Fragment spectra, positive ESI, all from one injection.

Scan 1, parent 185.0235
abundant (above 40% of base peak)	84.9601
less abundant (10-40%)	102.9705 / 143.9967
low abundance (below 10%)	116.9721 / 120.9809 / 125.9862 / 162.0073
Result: Reads as calcium adduct ion (CaC5H9N2O3+). RT = 178 s

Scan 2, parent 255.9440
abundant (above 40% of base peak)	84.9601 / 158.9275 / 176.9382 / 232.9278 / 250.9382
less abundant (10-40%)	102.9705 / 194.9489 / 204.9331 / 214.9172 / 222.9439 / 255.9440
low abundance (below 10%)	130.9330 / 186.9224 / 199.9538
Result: Reads as inorganic or metal-containing ion. RT = 180 s

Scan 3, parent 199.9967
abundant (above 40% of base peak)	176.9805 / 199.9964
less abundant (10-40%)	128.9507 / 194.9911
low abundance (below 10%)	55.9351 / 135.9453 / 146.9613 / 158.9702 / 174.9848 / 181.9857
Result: Reads as inorganic or metal-containing ion. RT = 177 s

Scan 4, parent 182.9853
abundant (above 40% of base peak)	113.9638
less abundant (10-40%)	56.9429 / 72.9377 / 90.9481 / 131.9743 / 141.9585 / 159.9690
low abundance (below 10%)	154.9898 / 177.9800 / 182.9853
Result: Reads as inorganic or metal-containing ion. RT = 178 s

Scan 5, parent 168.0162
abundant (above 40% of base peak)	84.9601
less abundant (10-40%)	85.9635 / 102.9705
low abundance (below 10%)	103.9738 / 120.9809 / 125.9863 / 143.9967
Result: Reads as inorganic or metal-containing ion. RT = 176 s

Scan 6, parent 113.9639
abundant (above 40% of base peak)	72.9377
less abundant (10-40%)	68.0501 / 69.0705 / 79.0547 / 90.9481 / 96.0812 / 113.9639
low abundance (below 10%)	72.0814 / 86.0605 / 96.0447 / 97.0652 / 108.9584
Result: Reads as iron adduct ion (FeC2H4NO+). RT = 181 s

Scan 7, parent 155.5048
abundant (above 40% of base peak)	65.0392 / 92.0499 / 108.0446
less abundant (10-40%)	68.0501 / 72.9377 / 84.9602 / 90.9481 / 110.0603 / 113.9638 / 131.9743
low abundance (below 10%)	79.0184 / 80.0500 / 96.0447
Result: Reads as inorganic or metal-containing ion. This scan alone may not settle the call. RT = 177 s

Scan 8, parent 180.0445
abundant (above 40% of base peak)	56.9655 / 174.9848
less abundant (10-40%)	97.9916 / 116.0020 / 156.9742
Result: Reads as calcium adduct ion (CaC6H10N3O+). RT = 190 s

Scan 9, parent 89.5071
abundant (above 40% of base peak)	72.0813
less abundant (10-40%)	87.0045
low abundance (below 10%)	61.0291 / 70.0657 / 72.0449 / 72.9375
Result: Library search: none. No formula scored well. RT = 185 s

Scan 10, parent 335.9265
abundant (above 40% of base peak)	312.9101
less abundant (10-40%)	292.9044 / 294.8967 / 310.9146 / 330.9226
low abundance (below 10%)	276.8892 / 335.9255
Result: Reads as inorganic or metal-containing ion. RT = 180 s

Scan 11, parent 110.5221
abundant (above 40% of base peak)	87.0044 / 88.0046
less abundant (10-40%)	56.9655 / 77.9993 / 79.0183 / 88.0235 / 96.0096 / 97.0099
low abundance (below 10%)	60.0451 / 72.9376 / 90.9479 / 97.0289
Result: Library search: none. No formula scored well. RT = 187 s

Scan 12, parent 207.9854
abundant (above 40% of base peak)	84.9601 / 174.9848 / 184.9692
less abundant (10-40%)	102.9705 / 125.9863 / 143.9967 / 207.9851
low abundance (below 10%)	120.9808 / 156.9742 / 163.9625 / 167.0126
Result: Reads as inorganic or metal-containing ion. RT = 182 s

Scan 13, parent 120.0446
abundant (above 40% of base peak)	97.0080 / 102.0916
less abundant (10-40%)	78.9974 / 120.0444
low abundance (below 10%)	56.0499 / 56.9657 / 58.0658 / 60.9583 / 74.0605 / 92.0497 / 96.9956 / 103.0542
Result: Tentative composition C7H6NO+. This spectrum alone may not be enough to confirm it. RT = 184 s

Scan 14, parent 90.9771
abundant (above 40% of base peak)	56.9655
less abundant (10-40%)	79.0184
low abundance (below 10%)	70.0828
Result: Reads as inorganic or metal-containing ion. This scan alone may not settle the call. RT = 180 s

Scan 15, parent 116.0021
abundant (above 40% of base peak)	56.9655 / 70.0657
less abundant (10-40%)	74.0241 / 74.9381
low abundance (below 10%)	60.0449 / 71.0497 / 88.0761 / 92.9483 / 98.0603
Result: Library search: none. No formula scored well. RT = 170 s

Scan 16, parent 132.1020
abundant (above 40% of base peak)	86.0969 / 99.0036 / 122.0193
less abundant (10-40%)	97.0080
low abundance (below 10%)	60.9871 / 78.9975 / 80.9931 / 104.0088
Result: Composition C6H14NO2+; not identified further. Some main peaks are unassigned, so the spectrum may be mixed. RT = 189 s

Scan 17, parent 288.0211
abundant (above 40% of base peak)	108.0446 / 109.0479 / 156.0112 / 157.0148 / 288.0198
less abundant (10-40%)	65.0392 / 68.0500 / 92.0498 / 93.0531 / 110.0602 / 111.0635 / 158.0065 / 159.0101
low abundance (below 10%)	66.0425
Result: Tentative composition C10H11ClN3O3S+. This scan alone may not settle the call. RT = 173 s

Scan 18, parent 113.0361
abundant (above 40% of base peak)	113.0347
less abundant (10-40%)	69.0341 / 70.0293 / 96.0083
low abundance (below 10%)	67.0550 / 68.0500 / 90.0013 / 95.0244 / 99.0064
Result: [M+H]+ of C4H4N2O2; best candidate, uncertain: Uracil, O=c1cc[nH]c(=O)[nH]1. RT = 168 s.
Chance of each structure for C4H4N2O2 [M+H]+: Uracil, O=c1cc[nH]c(=O)[nH]1 0.52 | none of these 0.48

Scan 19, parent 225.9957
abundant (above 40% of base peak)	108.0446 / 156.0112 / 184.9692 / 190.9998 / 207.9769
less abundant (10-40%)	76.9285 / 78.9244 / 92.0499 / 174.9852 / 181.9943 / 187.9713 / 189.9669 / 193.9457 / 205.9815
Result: Reads as inorganic or metal-containing ion. This scan alone may not settle the call. RT = 173 s

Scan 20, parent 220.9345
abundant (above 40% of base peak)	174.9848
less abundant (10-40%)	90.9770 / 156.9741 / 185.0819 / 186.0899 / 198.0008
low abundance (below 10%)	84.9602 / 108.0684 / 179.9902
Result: Reads as inorganic or metal-containing ion. RT = 185 s

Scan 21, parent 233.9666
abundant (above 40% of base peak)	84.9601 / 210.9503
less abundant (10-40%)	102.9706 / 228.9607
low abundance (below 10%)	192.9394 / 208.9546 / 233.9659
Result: Reads as inorganic or metal-containing ion. RT = 169 s

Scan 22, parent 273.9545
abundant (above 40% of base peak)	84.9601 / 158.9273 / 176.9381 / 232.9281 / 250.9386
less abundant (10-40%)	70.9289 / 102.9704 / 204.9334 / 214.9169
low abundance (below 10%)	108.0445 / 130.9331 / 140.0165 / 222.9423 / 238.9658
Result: Reads as inorganic or metal-containing ion. RT = 172 s

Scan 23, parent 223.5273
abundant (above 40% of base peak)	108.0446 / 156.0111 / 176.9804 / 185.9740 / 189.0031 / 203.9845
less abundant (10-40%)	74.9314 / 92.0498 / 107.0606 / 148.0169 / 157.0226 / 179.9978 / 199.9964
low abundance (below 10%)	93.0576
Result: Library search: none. No formula scored well. RT = 173 s

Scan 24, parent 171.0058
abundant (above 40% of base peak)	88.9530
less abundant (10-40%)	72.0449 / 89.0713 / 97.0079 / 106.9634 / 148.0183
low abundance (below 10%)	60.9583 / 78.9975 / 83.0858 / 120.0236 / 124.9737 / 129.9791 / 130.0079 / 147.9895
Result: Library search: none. No formula scored well. RT = 180 s

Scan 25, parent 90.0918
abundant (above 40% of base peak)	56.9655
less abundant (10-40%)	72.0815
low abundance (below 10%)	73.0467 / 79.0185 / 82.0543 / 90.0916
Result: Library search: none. No formula scored well. Mass differences fit H2O to 72.0815. Fragments with one fitting formula: 72.0815 C4H10N+. RT = 187 s

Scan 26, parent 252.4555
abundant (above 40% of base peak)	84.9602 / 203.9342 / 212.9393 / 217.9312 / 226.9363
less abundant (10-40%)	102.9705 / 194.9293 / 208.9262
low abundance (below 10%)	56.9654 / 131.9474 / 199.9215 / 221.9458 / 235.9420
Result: Reads as inorganic or metal-containing ion. RT = 186 s

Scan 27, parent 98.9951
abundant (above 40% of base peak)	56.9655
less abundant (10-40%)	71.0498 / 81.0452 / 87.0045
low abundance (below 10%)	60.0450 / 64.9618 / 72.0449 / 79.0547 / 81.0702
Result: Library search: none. No formula scored well. RT = 194 s

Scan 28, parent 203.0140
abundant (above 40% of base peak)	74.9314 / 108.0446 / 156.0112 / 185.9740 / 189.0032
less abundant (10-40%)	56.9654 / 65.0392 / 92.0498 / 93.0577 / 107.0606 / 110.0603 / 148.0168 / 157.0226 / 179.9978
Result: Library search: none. No formula scored well. Fragments with one fitting formula: 108.0446 C6H6NO+, 107.0606 C6H7N2+, 65.0392 C5H5+. RT = 173 s

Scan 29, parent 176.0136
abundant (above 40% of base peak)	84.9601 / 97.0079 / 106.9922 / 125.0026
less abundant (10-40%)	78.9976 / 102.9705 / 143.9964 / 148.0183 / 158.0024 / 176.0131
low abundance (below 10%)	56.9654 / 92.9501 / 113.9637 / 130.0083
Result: Reads as calcium adduct ion (CaC6H6N3O+). RT = 192 s

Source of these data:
Instrument: Q Exactive Plus
This injection: method: C18 reverse phase, positive mode, Q Exactive Plus; extract: methanol/dichloromethane/ethyl acetate/acetonitrile 1:1:1:1; run type: standard
Dataset: Universtiy of Oklahoma USA soils 2019
